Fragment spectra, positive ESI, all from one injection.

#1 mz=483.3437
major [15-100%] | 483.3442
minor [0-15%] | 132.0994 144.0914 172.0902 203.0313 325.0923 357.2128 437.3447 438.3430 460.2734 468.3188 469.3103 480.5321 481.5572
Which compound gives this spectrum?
Best ion formula, uncertain: C31H47O4+. This scan alone may not settle the call. RT 12.1 min.

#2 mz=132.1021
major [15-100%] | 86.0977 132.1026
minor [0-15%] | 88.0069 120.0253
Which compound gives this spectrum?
Ion formula C6H14NO2+; adduct and structure open. This scan alone may not settle the call. RT 12.1 min.

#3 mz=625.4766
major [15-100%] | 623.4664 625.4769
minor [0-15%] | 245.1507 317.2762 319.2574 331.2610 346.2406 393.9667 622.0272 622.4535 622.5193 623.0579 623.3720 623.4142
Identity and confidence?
Best ion formula, uncertain: C38H66NaO5+. This ion alone may not settle the call. RT 12.1 min.

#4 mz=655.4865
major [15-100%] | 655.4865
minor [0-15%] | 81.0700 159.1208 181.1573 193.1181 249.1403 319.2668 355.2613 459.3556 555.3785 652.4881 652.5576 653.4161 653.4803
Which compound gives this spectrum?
By mass alone: 81.0700 C6H9+. RT 12.2 min.

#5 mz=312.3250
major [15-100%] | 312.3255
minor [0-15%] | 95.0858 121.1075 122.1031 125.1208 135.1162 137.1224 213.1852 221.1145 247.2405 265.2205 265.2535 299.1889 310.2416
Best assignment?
Best ion formula, uncertain: C20H42NO+. This scan alone may not settle the call. RT 12.3 min.

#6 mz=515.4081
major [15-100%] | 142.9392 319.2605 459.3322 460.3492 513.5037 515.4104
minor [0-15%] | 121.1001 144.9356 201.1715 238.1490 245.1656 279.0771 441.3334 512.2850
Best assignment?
Best ion formula, uncertain: C33H55O4+. This scan alone may not settle the call. RT 12.3 min.

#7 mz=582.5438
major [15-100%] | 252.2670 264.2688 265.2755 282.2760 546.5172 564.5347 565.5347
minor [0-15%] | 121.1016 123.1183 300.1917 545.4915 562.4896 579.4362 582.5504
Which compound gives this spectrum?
Tentatively the lipid Cer 36:1;O3 (C36H71NO4, [M+H]+). This scan alone may not settle the call. (p = 0.54). RT 12.3 min.
Peaks:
121.1016 C9H13+
264.2688 C18H34N+
564.5347 C36H70NO3+ (loss of H2O)
582.5504 C36H72NO4+ (precursor)

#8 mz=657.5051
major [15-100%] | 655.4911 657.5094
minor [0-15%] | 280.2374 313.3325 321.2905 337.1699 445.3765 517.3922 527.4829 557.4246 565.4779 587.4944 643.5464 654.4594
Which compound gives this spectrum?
Best ion formula, uncertain: C39H70NaO6+. This ion alone may not settle the call. RT 12.3 min.

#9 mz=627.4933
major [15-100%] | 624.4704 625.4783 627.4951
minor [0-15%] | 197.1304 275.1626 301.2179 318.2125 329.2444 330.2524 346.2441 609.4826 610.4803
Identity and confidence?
Best ion formula, uncertain: C40H67O5+. This scan alone may not settle the call. RT 12.4 min.

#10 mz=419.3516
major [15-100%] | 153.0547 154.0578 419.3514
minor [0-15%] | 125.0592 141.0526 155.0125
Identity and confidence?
Ion C27H47O3+, likely [M+H]+ of C27H46O3; structure open. This scan alone may not settle the call. (p = 0.76). RT 12.5 min.
Peaks:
125.0592 C7H9O2+
153.0547 C8H9O3+
419.3514 C27H47O3+ (precursor)

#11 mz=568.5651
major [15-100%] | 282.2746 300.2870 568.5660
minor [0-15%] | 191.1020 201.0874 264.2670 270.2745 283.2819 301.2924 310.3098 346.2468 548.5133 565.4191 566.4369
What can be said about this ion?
Best ion formula, uncertain: C36H74NO3+. RT 12.5 min.

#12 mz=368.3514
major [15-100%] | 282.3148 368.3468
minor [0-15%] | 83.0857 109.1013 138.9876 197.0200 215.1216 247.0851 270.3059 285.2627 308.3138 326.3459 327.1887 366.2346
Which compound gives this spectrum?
By mass alone: 109.1013 C8H13+, 83.0857 C6H11+. RT 12.5 min.

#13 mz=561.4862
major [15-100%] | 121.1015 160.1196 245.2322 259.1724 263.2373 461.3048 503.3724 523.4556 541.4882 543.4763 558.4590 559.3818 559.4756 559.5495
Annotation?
Ion formula C36H65O4+; adduct and structure open. RT 12.6 min.

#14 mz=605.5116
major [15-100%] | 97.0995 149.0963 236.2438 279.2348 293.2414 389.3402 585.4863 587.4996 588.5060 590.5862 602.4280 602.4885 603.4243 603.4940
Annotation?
Best ion formula, uncertain: C38H69O5+. RT 12.6 min.

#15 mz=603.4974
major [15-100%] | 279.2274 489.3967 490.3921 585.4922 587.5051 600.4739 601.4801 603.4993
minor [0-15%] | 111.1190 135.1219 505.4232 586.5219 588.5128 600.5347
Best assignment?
Ion formula C38H67O5+; adduct and structure open. RT 12.6 min.

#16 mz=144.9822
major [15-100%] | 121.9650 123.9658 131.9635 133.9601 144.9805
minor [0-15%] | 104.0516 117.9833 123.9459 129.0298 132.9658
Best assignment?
Reads as inorganic or metal-containing ion. (p = 0.80). RT 12.7 min.

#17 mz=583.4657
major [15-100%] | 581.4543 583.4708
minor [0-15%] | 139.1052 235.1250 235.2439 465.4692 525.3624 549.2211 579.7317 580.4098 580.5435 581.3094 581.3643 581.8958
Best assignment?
Best ion formula, uncertain: C36H64NaO4+. This ion alone may not settle the call. RT 12.7 min.

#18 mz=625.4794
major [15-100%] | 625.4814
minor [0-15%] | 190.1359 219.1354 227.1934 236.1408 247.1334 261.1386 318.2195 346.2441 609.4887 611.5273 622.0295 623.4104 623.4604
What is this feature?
Best ion formula, uncertain: C40H65O5+. This scan alone may not settle the call. RT 12.7 min.

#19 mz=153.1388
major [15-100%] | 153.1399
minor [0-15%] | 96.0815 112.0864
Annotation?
Best ion formula, uncertain: C9H17N2+. This scan alone may not settle the call. (p = 0.78). RT 12.8 min.
Peaks:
96.0815 C6H10N+ (loss of C3H7N)
153.1399 C9H17N2+ (precursor)

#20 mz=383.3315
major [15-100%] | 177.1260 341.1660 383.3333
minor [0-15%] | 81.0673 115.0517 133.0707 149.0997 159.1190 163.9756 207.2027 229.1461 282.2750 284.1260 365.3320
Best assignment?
Best ion formula, uncertain: C27H43O+. This scan alone may not settle the call. RT 12.8 min.

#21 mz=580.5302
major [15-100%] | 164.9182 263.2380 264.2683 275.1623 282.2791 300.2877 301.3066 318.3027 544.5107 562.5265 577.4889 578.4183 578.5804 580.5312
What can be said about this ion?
Best ion formula, uncertain: C36H70NO4+. RT 12.8 min.

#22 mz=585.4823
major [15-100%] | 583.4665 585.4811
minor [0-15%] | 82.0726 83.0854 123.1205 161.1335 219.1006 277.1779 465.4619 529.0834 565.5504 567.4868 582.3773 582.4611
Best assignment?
By mass alone: 161.1335 C12H17+, 83.0854 C6H11+. RT 12.8 min.

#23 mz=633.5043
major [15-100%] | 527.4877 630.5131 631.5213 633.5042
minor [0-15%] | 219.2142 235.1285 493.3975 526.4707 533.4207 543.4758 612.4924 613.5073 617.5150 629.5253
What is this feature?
Unassigned. RT 12.9 min.

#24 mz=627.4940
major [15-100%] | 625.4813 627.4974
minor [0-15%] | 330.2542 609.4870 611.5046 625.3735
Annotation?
Best ion formula, uncertain: C40H67O5+. This scan alone may not settle the call. RT 12.9 min.

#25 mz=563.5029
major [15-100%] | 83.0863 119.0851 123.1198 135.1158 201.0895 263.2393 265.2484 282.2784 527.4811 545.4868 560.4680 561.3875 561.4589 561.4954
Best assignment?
Best ion formula, uncertain: C36H67O4+. RT 13.0 min.

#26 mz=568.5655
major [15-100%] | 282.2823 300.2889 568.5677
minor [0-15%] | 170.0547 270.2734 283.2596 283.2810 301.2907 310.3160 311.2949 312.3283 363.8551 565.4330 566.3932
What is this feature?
Ion formula C36H74NO3+; adduct and structure open. RT 13.1 min.

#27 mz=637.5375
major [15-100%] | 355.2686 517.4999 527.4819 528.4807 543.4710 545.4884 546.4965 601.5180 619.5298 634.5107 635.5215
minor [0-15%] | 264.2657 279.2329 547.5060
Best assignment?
Best ion formula, uncertain: C39H73O6+. RT 13.1 min.

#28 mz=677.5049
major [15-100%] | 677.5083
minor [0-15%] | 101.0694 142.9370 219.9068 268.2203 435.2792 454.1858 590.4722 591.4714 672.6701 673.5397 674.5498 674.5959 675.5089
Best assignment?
Ion formula C37H70N2NaO7+; adduct and structure open. This scan alone may not settle the call. RT 13.1 min.

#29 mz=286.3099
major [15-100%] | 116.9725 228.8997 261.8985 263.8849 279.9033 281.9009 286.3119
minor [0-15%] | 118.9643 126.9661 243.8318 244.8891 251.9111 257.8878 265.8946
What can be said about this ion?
Best ion formula, uncertain: C18H40NO+. Some main peaks are unassigned, so the spectrum may be mixed. RT 13.1 min.

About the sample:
Source: Mus musculus
MS platform: maXis
Preparation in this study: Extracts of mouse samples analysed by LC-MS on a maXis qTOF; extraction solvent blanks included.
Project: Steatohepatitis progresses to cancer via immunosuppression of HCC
